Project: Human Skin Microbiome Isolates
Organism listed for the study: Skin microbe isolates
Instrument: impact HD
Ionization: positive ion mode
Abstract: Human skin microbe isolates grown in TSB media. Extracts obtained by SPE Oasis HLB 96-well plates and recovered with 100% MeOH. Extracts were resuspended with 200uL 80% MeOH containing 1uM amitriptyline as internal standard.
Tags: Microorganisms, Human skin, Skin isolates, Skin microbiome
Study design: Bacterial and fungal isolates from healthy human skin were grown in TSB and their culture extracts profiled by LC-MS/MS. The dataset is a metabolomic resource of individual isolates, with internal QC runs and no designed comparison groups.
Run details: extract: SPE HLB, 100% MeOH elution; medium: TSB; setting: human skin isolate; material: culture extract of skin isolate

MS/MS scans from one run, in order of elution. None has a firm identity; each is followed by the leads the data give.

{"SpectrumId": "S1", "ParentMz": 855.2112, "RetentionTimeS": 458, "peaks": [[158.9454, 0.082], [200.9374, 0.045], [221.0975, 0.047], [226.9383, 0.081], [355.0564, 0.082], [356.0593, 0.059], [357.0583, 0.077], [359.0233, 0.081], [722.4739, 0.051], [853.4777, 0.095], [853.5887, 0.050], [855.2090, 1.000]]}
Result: Tentative composition C42H40NaO18+. A better scan would help confirm this.

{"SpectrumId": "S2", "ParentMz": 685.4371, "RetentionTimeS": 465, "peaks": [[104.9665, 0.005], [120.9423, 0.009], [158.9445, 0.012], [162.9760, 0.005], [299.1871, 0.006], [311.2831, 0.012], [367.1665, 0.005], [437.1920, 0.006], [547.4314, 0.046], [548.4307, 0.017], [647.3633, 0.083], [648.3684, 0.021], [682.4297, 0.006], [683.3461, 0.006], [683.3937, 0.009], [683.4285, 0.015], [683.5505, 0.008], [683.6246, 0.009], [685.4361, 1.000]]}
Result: Tentative composition C42H63NaO4P+. This ion alone may not settle the call.

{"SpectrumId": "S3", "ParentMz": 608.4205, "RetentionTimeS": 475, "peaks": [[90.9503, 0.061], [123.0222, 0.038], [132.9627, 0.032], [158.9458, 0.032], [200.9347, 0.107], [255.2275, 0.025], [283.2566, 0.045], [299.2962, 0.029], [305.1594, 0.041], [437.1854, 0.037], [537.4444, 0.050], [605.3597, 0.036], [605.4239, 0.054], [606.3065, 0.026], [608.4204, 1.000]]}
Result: Tentative composition C31H64NO6P2+. A better scan would help confirm this.

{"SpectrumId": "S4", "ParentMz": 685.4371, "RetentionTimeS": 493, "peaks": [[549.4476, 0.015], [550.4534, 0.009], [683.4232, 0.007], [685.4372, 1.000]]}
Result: Ion formula C42H63NaO4P+; adduct and structure open. This ion alone may not settle the call.

{"SpectrumId": "S5", "ParentMz": 703.4484, "RetentionTimeS": 510, "peaks": [[90.9500, 0.060], [158.9431, 0.175], [163.9873, 0.130], [181.0646, 0.087, "C13H9O+"], [194.9861, 0.099], [200.9358, 0.119], [226.9379, 0.329], [439.1984, 0.173], [495.2641, 0.595], [537.4842, 0.099], [551.3257, 1.000, "C32H49NaO4P+"], [552.3332, 0.075], [559.4619, 0.059], [563.4758, 0.048], [564.4579, 0.105], [607.3871, 0.510, "C36H57NaO4P+"], [663.4529, 0.297], [699.9916, 0.055], [700.4882, 0.073], [700.6188, 0.066], [701.4262, 0.094], [701.5760, 0.084]]}
Result: Tentative composition C42H65NaO5P+.

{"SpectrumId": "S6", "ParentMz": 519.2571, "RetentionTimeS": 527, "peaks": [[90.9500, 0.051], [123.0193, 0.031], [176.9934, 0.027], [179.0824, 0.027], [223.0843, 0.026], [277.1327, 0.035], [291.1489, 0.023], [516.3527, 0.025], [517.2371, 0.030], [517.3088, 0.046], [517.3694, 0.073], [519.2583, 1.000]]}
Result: Ion formula C27H34F3N4O3+; adduct and structure open. A better scan would help confirm this.

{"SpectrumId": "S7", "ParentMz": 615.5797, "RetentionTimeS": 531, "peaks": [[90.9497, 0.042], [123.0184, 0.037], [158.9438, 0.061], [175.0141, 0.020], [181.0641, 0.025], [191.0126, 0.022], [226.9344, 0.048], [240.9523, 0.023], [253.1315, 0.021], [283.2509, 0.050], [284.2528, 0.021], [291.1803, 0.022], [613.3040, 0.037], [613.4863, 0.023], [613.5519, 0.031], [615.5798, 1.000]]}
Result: Tentative composition C38H76N2NaO2+. A better scan would help confirm this.

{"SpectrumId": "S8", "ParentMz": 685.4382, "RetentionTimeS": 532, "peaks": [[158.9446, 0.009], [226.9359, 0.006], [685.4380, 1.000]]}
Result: Ion formula C42H63NaO4P+; adduct and structure open. This ion alone may not settle the call.
